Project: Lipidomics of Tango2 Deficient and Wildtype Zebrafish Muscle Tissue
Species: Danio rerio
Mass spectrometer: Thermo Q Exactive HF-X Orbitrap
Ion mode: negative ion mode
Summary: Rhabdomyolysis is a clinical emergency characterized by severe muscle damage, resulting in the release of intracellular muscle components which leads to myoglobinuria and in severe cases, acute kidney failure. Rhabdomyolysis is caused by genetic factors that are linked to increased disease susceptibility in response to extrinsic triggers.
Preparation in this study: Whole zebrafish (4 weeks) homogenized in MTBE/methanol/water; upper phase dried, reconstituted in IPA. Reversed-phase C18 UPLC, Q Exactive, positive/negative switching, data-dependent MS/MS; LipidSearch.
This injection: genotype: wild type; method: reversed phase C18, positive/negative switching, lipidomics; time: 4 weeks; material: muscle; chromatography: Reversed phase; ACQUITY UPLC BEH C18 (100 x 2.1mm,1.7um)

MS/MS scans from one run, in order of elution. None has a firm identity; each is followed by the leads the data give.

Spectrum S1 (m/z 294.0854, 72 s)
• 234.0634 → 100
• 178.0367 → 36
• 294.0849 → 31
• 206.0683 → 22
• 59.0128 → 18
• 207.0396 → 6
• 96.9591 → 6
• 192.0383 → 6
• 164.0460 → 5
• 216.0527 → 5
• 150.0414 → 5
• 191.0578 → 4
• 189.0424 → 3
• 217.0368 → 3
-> Tentative composition C11H12N5O5-. Another ion of the same compound would help confirm this. Confidence 0.56.

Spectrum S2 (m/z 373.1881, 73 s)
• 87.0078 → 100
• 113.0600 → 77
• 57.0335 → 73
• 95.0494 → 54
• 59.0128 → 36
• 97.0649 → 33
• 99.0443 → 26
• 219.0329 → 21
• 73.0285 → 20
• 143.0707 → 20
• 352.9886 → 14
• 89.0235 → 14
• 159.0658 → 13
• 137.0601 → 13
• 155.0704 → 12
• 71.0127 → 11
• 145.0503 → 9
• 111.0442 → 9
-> Ranked ion formulas (unconfirmed): C19H25N4O4- 0.47.

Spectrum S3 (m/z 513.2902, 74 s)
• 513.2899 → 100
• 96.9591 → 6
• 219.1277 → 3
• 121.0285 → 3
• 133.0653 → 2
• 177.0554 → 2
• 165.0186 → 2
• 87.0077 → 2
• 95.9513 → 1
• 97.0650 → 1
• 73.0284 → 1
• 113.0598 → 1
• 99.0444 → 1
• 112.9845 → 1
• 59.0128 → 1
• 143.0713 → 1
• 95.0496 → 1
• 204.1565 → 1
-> Tentative composition C27H45O7S-. Another ion of the same compound would help confirm this.

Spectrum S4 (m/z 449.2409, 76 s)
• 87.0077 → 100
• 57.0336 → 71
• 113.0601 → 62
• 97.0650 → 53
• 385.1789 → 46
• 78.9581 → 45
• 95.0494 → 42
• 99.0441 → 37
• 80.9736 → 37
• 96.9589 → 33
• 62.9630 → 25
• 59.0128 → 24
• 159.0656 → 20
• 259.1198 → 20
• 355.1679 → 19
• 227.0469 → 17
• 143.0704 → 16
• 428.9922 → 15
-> Ranked ion formulas (unconfirmed): C22H33N4O6- 0.14.

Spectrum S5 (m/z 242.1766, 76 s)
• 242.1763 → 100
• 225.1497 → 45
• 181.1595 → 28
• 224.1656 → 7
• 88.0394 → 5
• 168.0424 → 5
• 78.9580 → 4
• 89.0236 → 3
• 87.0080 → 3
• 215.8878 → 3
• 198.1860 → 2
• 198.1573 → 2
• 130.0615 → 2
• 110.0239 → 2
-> Precursor loses NH3 to 225.1497, H2O to 224.1656. Tentative composition C13H24NO3-. The call may need more than this one scan. Confidence 0.79.
Chance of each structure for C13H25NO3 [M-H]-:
- 13-amino-13-oxotridecanoic acid, NC(=O)CCCCCCCCCCCC(=O)O (in silico) (14%)
- none of these (86%)

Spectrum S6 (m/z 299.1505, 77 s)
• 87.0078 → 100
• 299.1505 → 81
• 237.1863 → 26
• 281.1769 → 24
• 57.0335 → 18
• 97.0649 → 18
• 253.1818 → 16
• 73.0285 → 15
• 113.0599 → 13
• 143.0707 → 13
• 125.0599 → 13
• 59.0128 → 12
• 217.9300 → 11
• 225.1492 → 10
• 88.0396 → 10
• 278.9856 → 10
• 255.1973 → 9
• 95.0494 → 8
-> Ion formula C15H23O6-; adduct and structure open. Another ion of the same compound would help confirm this.

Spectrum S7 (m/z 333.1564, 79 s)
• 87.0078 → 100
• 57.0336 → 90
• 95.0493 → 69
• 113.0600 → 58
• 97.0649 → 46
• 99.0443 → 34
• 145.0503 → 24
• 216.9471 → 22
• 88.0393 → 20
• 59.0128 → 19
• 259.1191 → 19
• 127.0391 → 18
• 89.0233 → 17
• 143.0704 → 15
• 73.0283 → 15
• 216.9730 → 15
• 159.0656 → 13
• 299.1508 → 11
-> Ranked ion formulas (unconfirmed): C16H21N4O4- 0.23.

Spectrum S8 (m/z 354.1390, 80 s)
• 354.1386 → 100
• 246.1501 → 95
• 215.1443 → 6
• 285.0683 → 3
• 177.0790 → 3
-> Ranked ion formulas (unconfirmed): C17H24NO5S- 0.83. If right, neutral C17H25NO5S, [M-H]-. Assuming C17H24NO5S-: assigned ions: 246.1501 C15H20NO2-, 215.1443 C15H19O-.
